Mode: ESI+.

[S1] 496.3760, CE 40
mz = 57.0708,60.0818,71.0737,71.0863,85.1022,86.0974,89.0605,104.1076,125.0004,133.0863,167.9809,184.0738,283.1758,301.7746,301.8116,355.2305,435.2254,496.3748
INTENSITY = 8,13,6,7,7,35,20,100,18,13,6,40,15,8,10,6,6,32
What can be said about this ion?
Likely the lipid LPC O-17:0 (C25H54NO6P, [M+H]+). The spectrum may be mixed. Retention 2.1 min.
Assigned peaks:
- 57.0708 = C4H9+
- 60.0818 = C3H10N+
- 71.0863 = C5H11+
- 85.1022 = C6H13+
- 86.0974 = C5H12N+
- 104.1076 = C5H14NO+
- 125.0004 = C2H6O4P+
- 184.0738 = C5H15NO4P+
- 496.3748 = C25H55NO6P+ precursor

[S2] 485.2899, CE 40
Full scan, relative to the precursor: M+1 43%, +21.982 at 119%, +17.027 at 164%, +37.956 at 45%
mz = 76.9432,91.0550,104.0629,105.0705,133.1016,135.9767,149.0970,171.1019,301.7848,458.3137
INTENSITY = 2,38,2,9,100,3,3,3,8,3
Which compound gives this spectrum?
Likely CCCc1ccc(C2OC(C(O)CO)C3OC(c4ccc(CCC)cc4)OC(CCC)C3O2)cc1 (C29H40O6, [M+H]+). Class: Benzene and substituted derivatives. Retention 2.0 min.
Assigned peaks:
- 91.0550 = C7H7+ benzyl/tropylium
- 105.0705 = C8H9+
- 133.1016 = C10H13+
Chance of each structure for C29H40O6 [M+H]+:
- CCCc1ccc(C2OC(C(O)CO)C3OC(c4ccc(CCC)cc4)OC(CCC)C3O2)cc1, p=0.87
- something else, p=0.13

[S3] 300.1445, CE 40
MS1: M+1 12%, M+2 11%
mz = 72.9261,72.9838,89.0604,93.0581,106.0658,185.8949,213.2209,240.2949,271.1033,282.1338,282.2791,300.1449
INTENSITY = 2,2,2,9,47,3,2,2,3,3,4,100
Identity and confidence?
Candidate ion formulas, none certain: C14H22NO6+, score 0.88. Top candidate: [M+H]+ of C14H21NO6. Under C14H22NO6+: fragments: 106.0658 C7H8N+, 89.0604 C4H9O2+. Retention 2.1 min.

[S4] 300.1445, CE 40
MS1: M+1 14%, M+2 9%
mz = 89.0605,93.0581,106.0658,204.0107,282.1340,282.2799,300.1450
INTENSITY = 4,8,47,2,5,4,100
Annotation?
Candidate ion formulas, none certain: C14H22NO6+, score 0.90. Top candidate: [M+H]+ of C14H21NO6. Under C14H22NO6+: peaks explained: 106.0658 C7H8N+, 89.0605 C4H9O2+. Retention 2.0 min.

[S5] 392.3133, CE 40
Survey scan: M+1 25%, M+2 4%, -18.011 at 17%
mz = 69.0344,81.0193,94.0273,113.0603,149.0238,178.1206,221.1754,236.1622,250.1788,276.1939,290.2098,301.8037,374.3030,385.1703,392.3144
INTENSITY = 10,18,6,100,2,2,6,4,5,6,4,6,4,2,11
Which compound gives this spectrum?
Low-mass fragments fit 113.0603 C6H9O2+, 69.0344 C4H5O+. Candidate ion formulas, none certain: C19H42N3O5+, score 0.31. Retention 2.0 min.

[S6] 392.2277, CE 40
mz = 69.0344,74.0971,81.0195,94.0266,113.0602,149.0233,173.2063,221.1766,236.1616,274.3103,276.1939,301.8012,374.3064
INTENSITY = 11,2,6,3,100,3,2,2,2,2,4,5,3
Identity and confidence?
Tentatively C=C(C)C(=O)OCCOCCOCCOCCOCCOC(=O)C(=C)C or a related isomer (C18H30O8, [M+NH4]+). The spectrum may be mixed. Retention 2.0 min.
Assigned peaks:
- 69.0344 = C4H5O+
- 81.0195 = CH5O4+
- 113.0602 = C6H9O2+
Chance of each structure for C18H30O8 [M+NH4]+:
- C=C(C)C(=O)OCCOCCOCCOCCOCCOC(=O)C(=C)C, p=0.36
- something else, p=0.64

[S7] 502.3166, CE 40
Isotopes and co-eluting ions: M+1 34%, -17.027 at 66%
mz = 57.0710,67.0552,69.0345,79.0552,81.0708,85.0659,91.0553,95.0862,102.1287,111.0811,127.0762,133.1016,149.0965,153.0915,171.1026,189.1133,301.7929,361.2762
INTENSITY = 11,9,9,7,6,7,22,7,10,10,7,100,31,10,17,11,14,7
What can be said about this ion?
Likely CCCc1ccc(C2OC(C(O)CO)C3OC(c4ccc(CCC)cc4)OC(CCC)C3O2)cc1 (C29H40O6, [M+NH4]+). Class: Benzene and substituted derivatives. Retention 2.0 min.
Assigned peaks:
- 57.0710 = C4H9+
- 67.0552 = C5H7+
- 69.0345 = C4H5O+
- 79.0552 = C6H7+
- 81.0708 = C6H9+
- 85.0659 = C5H9O+
- 91.0553 = C7H7+ benzyl/tropylium
- 95.0862 = C7H11+
- 111.0811 = C7H11O+
- 127.0762 = C7H11O2+
- 133.1016 = C10H13+
- 149.0965 = C10H13O+
- 153.0915 = C9H13O2+
- 171.1026 = C9H15O3+
- 189.1133 = C9H17O4+
- 361.2762 = C23H37O3+ (C6H7NO3 lost)
Chance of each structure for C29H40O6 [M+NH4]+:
- CCCc1ccc(C2OC(C(O)CO)C3OC(c4ccc(CCC)cc4)OC(CCC)C3O2)cc1, p=0.78
- something else, p=0.22

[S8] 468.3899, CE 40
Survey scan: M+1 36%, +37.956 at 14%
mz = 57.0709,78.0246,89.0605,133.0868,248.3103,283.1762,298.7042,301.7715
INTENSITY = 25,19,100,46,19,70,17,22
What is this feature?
C24H54NO7+; most likely C24H50O7 as [M+NH4]+. No structure assigned. Class: Organooxygen compounds. Retention 2.0 min.
Assigned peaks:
- 57.0709 = C4H9+
- 283.1762 = C12H27O7+ (C12H27N lost)
Chance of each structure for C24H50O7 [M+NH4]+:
- Hexaethylene glycol monododecyl ether, CCCCCCCCCCCCOCCOCCOCCOCCOCCOCCO, p=0.14
- CCCCCCCCCCC(C)OCCOCCOCCOCCOCCOCCO (in silico), p=0.10
- CC(C)CC(C)CC(CC(C)C)OCCOCCOCCOCCOCCOCCO, p=0.05
- something else, p=0.71

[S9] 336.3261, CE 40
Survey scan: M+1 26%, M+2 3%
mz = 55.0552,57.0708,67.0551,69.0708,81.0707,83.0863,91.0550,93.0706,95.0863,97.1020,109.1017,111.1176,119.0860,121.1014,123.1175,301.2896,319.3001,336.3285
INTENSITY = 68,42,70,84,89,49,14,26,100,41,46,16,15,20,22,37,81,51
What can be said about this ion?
A weak lead: FA 22:2 amide, C22H41NO, [M+H]+. Retention 2.0 min.
Assigned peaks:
- 55.0552 = C4H7+
- 57.0708 = C4H9+
- 67.0551 = C5H7+
- 69.0708 = C5H9+
- 81.0707 = C6H9+
- 83.0863 = C6H11+
- 91.0550 = C7H7+
- 93.0706 = C7H9+
- 95.0863 = C7H11+
- 97.1020 = C7H13+
- 109.1017 = C8H13+
- 111.1176 = C8H15+
- 119.0860 = C9H11+
- 121.1014 = C9H13+
- 123.1175 = C9H15+
- 336.3285 = C22H42NO+ precursor

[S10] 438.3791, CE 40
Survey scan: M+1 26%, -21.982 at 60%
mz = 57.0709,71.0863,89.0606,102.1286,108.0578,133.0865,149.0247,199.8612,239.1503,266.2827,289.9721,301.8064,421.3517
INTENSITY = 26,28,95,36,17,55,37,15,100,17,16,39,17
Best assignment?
Tentative composition C23H52NO6+. Class: Organooxygen compounds. Retention 2.0 min.
Assigned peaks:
- 57.0709 = C4H9+
- 71.0863 = C5H11+
- 108.0578 = C7H8O+•
- 239.1503 = C10H23O6+ (C13H29N lost)

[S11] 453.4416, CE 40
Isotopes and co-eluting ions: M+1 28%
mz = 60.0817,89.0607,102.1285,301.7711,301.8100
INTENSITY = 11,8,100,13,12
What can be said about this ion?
Candidate ion formulas, none certain: C28H57N2O2+, score 0.68. Top candidate: [M+H]+ of C28H56N2O2. Under C28H57N2O2+: fragments: 102.1285 C6H16N+, 60.0817 C3H10N+. Retention 2.1 min.

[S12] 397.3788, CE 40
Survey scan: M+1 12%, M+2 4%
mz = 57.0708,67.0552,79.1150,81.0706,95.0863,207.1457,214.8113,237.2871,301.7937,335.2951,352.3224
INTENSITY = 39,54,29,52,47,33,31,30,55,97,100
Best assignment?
Tentative composition C24H49N2O2+. Retention 2.1 min.
Assigned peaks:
- 57.0708 = C4H9+
- 67.0552 = C5H7+
- 81.0706 = C6H9+
- 95.0863 = C7H11+
- 352.3224 = C22H42NO2+ (C2H7N lost)

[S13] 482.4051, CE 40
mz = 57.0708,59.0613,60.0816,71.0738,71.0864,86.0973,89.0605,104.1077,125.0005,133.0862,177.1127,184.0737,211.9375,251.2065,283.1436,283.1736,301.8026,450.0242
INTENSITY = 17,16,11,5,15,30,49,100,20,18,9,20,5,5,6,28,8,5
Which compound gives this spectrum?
Tentative composition C25H56NO7+. The spectrum may be mixed. Retention 1.9 min.
Assigned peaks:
- 57.0708 = C4H9+
- 71.0864 = C5H11+

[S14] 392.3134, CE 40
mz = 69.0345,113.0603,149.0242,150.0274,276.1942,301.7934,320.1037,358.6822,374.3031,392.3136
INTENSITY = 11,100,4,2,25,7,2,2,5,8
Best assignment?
Low-mass fragments fit 113.0603 C6H9O2+, 69.0345 C4H5O+. Candidate ion formulas, none certain: C19H42N3O5+, score 0.42. The spectrum may be mixed. Retention 1.9 min.

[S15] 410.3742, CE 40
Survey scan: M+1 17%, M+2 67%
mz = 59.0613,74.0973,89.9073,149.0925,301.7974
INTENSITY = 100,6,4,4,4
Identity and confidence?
Low-mass fragments fit 74.0973 C4H12N+, 59.0613 C2H7N2+. Candidate ion formulas, none certain: C24H48N3O2+, score 0.14. Retention 2.1 min.

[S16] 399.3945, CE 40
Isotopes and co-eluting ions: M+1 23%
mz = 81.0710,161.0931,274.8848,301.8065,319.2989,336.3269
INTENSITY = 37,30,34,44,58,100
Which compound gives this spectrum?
Tentative composition C24H51N2O2+. Some main peaks are unassigned, so the spectrum may be mixed. Retention 2.1 min.

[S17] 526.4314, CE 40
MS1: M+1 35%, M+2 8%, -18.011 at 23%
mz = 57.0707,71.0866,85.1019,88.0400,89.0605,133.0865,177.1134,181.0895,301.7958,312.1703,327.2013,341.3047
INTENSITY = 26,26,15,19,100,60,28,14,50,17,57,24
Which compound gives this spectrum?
C27H60NO8+; most likely C27H56O8 as [M+NH4]+. No structure assigned. Class: Organooxygen compounds. Retention 1.9 min.
Assigned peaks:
- 57.0707 = C4H9+
- 71.0866 = C5H11+
- 85.1019 = C6H13+
Chance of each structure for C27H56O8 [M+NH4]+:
- CCCCCCCCCCCCCOCCOCCOCCOCCOCCOCCOCCO, p=0.26
- CCCCCCCCCCCC(C)OCCOCCOCCOCCOCCOCCOCCO (in silico), p=0.06
- something else, p=0.68

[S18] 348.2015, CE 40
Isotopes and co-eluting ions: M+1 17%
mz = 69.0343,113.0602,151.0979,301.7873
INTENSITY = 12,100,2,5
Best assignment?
Tentatively Tetraethylene glycol dimethacrylate, C=C(C)C(=O)OCCOCCOCCOCCOC(=O)C(=C)C or a related isomer (C16H26O7, [M+NH4]+). Retention 1.9 min.
Assigned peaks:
- 69.0343 = C4H5O+
- 113.0602 = C6H9O2+
Chance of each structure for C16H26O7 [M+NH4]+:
- Tetraethylene glycol dimethacrylate, C=C(C)C(=O)OCCOCCOCCOCCOC(=O)C(=C)C, p=0.33
- something else, p=0.67

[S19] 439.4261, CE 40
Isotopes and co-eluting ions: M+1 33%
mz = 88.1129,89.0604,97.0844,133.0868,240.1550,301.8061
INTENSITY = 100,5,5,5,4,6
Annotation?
Low-mass fragments fit 89.0604 C4H9O2+, 88.1129 C5H14N+. Candidate ion formulas, none certain: C27H55N2O2+, score 0.55. Top candidate: [M+H]+ of C27H54N2O2. Retention 2.1 min.

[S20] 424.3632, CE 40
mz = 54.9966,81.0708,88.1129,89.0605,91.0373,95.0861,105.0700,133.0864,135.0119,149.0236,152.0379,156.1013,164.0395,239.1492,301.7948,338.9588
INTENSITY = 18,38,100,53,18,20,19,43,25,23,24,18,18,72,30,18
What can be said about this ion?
Tentative composition C22H50NO6+. The spectrum may be mixed. Retention 1.9 min.
Assigned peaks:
- 81.0708 = C6H9+
- 95.0861 = C7H11+
- 105.0700 = C8H9+

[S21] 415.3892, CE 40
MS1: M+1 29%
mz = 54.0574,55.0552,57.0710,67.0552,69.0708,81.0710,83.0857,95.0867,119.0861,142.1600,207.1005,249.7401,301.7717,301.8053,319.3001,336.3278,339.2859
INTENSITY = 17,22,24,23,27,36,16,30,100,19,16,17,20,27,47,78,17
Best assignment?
Low-mass fragments fit 142.1600 C9H20N+, 119.0861 C9H11+, 95.0867 C7H11+, 83.0857 C6H11+, 69.0708 C5H9+, 67.0552 C5H7+. Retention 2.0 min.

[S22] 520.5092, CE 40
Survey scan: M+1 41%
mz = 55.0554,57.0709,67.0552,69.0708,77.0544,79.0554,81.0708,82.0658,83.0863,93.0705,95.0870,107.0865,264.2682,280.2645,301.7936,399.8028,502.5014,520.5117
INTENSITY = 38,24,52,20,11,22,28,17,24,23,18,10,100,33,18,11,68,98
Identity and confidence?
Composition C34H66NO2+; not identified further. Retention 1.9 min.
Assigned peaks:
- 55.0554 = C4H7+
- 57.0709 = C4H9+
- 67.0552 = C5H7+
- 69.0708 = C5H9+
- 79.0554 = C6H7+
- 81.0708 = C6H9+
- 82.0658 = C5H8N+
- 83.0863 = C6H11+
- 93.0705 = C7H9+
- 95.0870 = C7H11+
- 107.0865 = C8H11+
- 280.2645 = C18H34NO+
- 502.5014 = C34H64NO+ (H2O lost)
- 520.5117 = C34H66NO2+ precursor

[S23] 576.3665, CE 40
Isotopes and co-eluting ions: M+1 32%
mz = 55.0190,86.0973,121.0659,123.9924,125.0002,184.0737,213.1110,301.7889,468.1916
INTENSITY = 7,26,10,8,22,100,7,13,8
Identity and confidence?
A weak lead: PC 21:1;O, C29H56NO9P, [M+H-H2O]+. Retention 2.1 min.
Assigned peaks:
- 55.0190 = C3H3O+
- 86.0973 = C5H12N+
- 121.0659 = C8H9O+
- 125.0002 = C2H6O4P+
- 184.0737 = C5H15NO4P+

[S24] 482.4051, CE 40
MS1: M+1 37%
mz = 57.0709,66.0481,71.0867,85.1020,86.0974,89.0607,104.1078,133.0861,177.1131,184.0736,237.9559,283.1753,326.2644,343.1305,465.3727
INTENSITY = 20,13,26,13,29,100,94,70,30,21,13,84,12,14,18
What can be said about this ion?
Tentative composition C25H56NO7+. Retention 2.0 min.
Assigned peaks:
- 57.0709 = C4H9+
- 71.0867 = C5H11+
- 85.1020 = C6H13+

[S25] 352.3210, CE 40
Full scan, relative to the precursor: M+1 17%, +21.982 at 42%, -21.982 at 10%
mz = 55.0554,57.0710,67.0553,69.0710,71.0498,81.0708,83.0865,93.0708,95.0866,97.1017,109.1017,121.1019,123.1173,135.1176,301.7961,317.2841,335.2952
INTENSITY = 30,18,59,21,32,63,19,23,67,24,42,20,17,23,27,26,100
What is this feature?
Composition C22H42NO2+; not identified further. Class: Fatty Acyls. Retention 1.9 min.
Assigned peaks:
- 55.0554 = C4H7+
- 57.0710 = C4H9+
- 67.0553 = C5H7+
- 69.0710 = C5H9+
- 71.0498 = C4H7O+
- 81.0708 = C6H9+
- 83.0865 = C6H11+
- 93.0708 = C7H9+
- 95.0866 = C7H11+
- 97.1017 = C7H13+
- 109.1017 = C8H13+
- 121.1019 = C9H13+
- 123.1173 = C9H15+
- 135.1176 = C10H15+

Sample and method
Organism or sample type: Homo sapiens; Rickettsia parkeri
Instrument: Thermo Q Exactive HF hybrid Orbitrap
Study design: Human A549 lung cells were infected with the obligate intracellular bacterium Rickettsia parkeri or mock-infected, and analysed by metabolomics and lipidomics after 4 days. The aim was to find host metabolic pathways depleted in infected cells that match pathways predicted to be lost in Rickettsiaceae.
Time: 4 days
Treatment: Rickettsia parkeri infection
Material: A549 cells
Strain: A549
Dataset: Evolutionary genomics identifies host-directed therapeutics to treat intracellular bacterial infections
